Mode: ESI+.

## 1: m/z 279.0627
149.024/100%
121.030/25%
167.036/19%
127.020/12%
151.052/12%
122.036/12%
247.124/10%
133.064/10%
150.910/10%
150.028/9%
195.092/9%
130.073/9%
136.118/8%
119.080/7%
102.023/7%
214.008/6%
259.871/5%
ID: Formula candidates: C10H13F2N2O3S+, score 0.08. Observed at 378 s.

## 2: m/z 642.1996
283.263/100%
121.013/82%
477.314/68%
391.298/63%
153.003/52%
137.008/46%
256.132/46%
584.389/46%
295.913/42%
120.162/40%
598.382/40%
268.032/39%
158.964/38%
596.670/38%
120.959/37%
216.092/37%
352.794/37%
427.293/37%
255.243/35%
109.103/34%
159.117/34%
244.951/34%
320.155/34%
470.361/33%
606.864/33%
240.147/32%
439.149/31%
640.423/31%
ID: Ion formula probably C28H36NO16+. This scan alone may not settle the call. Observed at 475 s.

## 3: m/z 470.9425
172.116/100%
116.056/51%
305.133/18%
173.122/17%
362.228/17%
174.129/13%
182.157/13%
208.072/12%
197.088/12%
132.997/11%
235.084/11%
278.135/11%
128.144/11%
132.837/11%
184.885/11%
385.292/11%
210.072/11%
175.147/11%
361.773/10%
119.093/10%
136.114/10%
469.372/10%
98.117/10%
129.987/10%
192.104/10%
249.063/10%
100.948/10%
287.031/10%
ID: Low-mass fragments fit 136.114 C9H14N+, 128.144 C8H18N+. Observed at 484 s.

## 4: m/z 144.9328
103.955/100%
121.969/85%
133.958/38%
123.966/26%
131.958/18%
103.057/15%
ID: Likely inorganic or metal-containing ion. Estimated probability 0.80. Observed at 488 s.

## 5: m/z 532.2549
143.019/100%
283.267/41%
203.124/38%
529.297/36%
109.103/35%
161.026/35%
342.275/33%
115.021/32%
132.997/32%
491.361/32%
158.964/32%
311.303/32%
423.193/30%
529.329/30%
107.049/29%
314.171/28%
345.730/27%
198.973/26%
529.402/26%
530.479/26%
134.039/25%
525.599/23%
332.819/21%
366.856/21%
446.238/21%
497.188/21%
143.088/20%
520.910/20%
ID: Low-mass fragments fit 109.103 C8H13+. Observed at 430 s.

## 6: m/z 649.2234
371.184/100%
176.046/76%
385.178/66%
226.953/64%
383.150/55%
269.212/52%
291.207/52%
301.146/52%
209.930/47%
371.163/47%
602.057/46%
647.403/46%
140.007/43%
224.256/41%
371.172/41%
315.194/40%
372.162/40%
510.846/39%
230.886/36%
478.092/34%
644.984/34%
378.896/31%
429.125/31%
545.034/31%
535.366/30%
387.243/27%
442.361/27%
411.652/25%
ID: No annotation. Observed at 381 s.

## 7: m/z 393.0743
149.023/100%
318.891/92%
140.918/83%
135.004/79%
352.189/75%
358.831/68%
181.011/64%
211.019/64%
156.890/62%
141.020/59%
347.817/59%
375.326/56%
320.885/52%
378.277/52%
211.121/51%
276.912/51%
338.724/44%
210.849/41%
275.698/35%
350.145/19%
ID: Ion formula probably C20H14ClN4O3+. This scan alone may not settle the call. Observed at 202 s.

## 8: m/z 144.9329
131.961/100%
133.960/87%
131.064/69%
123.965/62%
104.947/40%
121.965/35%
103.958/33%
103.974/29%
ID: Likely inorganic or metal-containing ion. Estimated probability 0.80. Observed at 471 s.

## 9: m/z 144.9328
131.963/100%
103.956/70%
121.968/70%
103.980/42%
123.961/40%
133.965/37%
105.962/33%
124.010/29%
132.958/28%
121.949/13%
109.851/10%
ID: Likely inorganic or metal-containing ion. Estimated probability 0.80. Observed at 486 s.

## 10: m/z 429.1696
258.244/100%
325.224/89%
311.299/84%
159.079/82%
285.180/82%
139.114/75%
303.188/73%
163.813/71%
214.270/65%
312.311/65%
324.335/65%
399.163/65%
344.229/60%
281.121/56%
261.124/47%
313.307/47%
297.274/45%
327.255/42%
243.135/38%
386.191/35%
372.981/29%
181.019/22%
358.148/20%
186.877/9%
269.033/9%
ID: Losses from the precursor: CH2O to 399.163. Low-mass fragments fit 139.114 C9H15O+. Observed at 387 s.

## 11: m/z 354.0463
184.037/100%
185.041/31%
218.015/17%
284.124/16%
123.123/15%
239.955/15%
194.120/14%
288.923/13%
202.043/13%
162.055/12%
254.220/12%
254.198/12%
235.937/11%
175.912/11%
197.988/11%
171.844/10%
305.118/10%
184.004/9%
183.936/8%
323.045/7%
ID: Formula candidates: C15H16NO5S2+, score 0.29. Observed at 252 s.

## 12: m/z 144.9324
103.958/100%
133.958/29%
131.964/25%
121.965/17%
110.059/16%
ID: Likely inorganic or metal-containing ion. This scan alone may not settle the call. Estimated probability 0.77. Observed at 452 s.

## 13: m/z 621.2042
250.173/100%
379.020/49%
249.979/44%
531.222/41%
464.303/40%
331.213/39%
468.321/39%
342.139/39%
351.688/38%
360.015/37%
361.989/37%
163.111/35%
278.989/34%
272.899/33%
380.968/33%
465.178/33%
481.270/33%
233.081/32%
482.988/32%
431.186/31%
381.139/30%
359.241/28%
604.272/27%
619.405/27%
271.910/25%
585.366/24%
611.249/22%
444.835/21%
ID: Not annotated. Observed at 300 s.

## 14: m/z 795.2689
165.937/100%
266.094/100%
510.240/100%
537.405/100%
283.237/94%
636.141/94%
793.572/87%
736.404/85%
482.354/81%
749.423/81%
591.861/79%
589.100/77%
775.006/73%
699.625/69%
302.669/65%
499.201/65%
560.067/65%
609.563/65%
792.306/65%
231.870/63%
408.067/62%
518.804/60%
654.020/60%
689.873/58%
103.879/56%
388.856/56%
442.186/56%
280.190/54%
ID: Ion formula probably C42H44NaO14+. This ion alone may not settle the call. Observed at 342 s.

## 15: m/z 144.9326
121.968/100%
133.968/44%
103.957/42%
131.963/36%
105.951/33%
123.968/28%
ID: Likely inorganic or metal-containing ion. Estimated probability 0.80. Observed at 468 s.

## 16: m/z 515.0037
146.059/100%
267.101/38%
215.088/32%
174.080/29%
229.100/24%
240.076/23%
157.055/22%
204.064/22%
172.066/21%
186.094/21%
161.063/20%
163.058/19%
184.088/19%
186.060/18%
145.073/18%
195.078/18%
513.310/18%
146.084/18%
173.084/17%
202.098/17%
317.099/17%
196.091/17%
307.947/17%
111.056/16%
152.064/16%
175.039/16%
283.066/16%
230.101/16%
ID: Formula candidates: C18H15N2O12S2+, score 0.09. Observed at 291 s.

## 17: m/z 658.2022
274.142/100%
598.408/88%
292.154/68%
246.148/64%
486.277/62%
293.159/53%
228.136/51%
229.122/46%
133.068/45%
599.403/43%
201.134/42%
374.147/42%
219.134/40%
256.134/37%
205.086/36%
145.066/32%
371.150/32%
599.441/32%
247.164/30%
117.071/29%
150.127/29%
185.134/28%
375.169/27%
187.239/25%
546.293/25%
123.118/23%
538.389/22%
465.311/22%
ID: Low-mass fragments fit 123.118 C9H15+, 117.071 C9H9+. Observed at 487 s.

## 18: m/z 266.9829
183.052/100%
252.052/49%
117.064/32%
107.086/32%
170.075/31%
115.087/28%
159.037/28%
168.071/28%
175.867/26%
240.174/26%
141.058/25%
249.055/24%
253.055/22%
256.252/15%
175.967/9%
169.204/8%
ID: Unknown. Observed at 345 s.

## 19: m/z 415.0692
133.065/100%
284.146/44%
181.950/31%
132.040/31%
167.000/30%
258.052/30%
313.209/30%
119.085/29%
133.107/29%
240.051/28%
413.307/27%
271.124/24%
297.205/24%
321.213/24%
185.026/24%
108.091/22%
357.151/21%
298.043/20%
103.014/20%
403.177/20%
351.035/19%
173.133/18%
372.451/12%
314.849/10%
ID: Ion formula probably C23H21Cl2OS+. This scan alone may not settle the call. Some main peaks are unassigned, so the spectrum may be mixed. Observed at 338 s.

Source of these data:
Mass spectrometer: maXis
Run details: method: Bruker maXis qTOF, positive ESI, C18 reversed phase LC-MS/MS; material: natural product library compound MLS001304016; run type: standard
Data set: NIH Natural Products Library
